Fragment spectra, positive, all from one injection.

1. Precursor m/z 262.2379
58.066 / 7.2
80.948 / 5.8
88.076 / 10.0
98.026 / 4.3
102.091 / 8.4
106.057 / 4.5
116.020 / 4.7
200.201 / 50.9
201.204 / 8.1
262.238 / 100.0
[M+H]+ of C14H31NO3; best candidate, uncertain: 2-[2-(2-hydroxyethoxy)ethyl-octylamino]ethanol, CCCCCCCCN(CCO)CCOCCO. Estimated probability 0.67. Retention time: 3.0 min.
Ranked candidates for C14H31NO3 [M+H]+: 2-[2-(2-hydroxyethoxy)ethyl-octylamino]ethanol, CCCCCCCCN(CCO)CCOCCO, p=67%; something else, p=33%
Peak assignments: 262.238 precursor; 200.201 C12H26NO+ (C2H6O2 lost); 102.091 C5H12NO+; 88.076 C4H10NO+; 58.066 C3H8N+

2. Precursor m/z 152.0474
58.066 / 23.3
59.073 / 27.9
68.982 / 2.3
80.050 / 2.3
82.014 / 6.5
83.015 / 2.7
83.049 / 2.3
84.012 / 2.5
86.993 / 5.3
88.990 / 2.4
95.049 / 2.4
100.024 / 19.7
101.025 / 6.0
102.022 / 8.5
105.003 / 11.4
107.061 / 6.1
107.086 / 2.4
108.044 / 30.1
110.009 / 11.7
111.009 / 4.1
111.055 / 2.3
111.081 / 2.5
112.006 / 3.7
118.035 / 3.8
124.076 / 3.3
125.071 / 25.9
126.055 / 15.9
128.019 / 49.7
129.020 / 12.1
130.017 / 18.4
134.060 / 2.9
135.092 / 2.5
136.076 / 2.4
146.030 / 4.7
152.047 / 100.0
Best ion formula, uncertain: C6H11KNO+. Another ion of the same compound would help confirm this. Much of the strong signal is not assigned to this ion. Retention time: 2.9 min.

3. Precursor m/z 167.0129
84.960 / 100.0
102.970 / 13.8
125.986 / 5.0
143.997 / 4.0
Likely inorganic or metal-containing ion. Estimated probability 0.80. Retention time: 3.1 min.

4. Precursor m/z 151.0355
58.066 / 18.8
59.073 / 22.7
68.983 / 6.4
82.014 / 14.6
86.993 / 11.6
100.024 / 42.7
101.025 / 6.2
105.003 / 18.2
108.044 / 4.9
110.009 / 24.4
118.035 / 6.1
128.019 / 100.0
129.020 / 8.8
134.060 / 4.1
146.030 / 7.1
Likely magnesium adduct ion: MgC5H7N2O2+. A better scan would help confirm this. Estimated probability 0.77. Retention time: 3.0 min.

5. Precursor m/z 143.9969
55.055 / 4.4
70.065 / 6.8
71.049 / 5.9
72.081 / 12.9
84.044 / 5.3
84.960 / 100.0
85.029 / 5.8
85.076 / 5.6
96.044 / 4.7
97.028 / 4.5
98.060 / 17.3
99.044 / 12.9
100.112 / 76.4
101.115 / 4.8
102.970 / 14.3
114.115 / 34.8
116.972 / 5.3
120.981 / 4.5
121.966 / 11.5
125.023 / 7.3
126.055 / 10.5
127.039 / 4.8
Likely inorganic or metal-containing ion. A better scan would help confirm this. Estimated probability 0.78. Retention time: 3.2 min.

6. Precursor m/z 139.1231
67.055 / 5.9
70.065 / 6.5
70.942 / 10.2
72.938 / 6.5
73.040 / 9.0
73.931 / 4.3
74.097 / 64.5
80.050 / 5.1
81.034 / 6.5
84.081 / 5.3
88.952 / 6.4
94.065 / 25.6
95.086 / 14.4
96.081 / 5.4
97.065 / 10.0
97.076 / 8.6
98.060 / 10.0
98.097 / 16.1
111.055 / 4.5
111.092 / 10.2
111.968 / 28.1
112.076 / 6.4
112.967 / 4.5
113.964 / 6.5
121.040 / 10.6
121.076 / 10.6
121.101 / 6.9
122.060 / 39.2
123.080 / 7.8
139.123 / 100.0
Best ion formula, uncertain: C8H15N2+. Retention time: 3.1 min.

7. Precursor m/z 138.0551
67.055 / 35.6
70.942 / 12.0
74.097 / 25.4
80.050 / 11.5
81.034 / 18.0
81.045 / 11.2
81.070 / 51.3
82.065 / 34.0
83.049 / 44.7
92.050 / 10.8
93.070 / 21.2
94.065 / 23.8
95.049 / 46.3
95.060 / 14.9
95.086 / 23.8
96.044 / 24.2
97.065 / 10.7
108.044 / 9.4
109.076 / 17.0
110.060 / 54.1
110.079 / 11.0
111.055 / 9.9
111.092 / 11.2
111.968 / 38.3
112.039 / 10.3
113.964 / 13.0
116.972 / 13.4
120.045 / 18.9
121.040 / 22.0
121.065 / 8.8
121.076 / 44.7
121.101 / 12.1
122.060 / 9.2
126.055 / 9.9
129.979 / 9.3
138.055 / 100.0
Ion formula C7H8NO2+; adduct and structure open. Retention time: 2.9 min.

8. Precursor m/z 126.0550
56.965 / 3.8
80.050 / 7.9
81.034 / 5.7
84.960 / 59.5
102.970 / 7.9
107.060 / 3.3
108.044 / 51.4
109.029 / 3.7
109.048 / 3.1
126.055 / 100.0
C6H8NO2+; most likely C6H7NO2 as [M+H]+. No structure assigned. Retention time: 3.2 min.

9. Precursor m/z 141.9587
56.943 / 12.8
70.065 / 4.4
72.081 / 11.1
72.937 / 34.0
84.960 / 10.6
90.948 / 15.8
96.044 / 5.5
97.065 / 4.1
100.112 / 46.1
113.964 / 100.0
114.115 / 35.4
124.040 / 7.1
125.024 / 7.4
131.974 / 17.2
Likely inorganic or metal-containing ion. Estimated probability 0.80. Retention time: 3.1 min.

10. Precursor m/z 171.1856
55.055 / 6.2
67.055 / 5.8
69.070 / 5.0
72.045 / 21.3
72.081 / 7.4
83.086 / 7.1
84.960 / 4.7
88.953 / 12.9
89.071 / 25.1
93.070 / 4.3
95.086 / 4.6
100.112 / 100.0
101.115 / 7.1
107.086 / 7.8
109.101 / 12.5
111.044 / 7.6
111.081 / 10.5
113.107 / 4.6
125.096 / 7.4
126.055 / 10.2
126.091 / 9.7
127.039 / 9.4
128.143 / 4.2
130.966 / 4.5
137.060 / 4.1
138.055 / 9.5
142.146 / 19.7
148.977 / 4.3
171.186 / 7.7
C10H23N2+; most likely C10H22N2 as [M+H]+. No structure assigned. A better scan would help confirm this. Estimated probability 0.81. Retention time: 2.9 min.
Peak assignments: 171.186 precursor; 128.143 C8H18N+ (C2H5N lost); 113.107 C6H13N2+ (C4H10 lost); 100.112 C6H14N+ (C4H9N lost); 93.070 C7H9+ (C3H14N2 lost); 83.086 C6H11+ (C4H12N2 lost); 72.081 C4H10N+ (C6H13N lost); 69.070 C5H9+; 67.055 C5H7+; 55.055 C4H7+

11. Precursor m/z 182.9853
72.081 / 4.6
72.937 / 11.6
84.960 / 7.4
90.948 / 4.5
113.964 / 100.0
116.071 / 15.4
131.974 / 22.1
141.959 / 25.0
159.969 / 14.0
Likely inorganic or metal-containing ion. Estimated probability 0.80. Retention time: 3.1 min.

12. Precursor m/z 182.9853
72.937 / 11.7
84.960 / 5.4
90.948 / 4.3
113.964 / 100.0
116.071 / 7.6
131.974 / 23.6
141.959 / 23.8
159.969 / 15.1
Likely inorganic or metal-containing ion. Estimated probability 0.80. Retention time: 2.8 min.

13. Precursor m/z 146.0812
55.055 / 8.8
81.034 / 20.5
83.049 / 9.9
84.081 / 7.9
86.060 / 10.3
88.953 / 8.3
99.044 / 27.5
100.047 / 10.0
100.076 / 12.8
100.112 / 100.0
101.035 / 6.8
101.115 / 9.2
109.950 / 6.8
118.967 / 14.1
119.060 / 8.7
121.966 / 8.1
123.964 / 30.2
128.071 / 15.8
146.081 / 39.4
Ion formula C6H12NO3+; adduct and structure open. A better scan would help confirm this. Retention time: 2.9 min.

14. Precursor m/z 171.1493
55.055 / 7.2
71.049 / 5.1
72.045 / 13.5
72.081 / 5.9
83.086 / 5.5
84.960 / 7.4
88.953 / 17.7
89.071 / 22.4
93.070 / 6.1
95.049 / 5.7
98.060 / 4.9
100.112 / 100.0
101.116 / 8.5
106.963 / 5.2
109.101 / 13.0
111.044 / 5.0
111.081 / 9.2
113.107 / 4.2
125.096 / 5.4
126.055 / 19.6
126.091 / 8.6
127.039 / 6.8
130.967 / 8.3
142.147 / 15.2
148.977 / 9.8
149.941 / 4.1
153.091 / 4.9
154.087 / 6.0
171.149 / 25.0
C9H19N2O+; most likely C9H18N2O as [M+H]+. No structure assigned. Estimated probability 0.89. Retention time: 2.8 min.
Peak assignments: 171.149 precursor; 126.091 C7H12NO+ (C2H7N lost); 125.096 C8H13O+ (CH6N2 lost); 113.107 C6H13N2+ (C3H6O lost); 111.081 C7H11O+ (C2H8N2 lost); 109.101 C8H13+ (CH6N2O lost); 100.112 C6H14N+ (C3H5NO lost); 98.060 C5H8NO+ (C4H11N lost); 93.070 C7H9+ (C2H10N2O lost); 89.071 C3H9N2O+ (C6H10 lost); 83.086 C6H11+ (C3H8N2O lost); 72.081 C4H10N+ (C5H9NO lost); 72.045 C3H6NO+ (C6H13N lost); 71.049 C4H7O+; 55.055 C4H7+

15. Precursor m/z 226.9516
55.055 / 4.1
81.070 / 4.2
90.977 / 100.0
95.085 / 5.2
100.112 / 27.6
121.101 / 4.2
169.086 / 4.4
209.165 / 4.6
Likely salt cluster ion: C3H3O6Na4+. Estimated probability 0.97. Retention time: 2.9 min.

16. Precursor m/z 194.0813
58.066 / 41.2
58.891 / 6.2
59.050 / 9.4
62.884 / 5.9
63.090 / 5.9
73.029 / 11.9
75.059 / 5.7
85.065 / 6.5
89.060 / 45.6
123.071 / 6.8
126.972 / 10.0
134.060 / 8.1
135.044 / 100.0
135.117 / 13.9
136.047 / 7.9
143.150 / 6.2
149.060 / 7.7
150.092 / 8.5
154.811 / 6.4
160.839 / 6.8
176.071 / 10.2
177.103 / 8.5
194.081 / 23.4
C10H12NO3+; most likely C10H11NO3 as [M+H]+. No structure assigned. Estimated probability 0.76. Retention time: 3.1 min.
Peak assignments: 194.081 precursor; 176.071 C10H10NO2+ (H2O lost); 150.092 C9H12NO+ (CO2 lost); 149.060 C9H9O2+ (CH3NO lost); 135.044 C8H7O2+ (C2H5NO lost); 134.060 C8H8NO+ (C2H4O2 lost); 89.060 C4H9O2+; 85.065 C5H9O+; 73.029 C3H5O2+; 59.050 C3H7O+; 58.066 C3H8N+

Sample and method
MS platform: Q Exactive
Run type: blank
Method: no injection blank
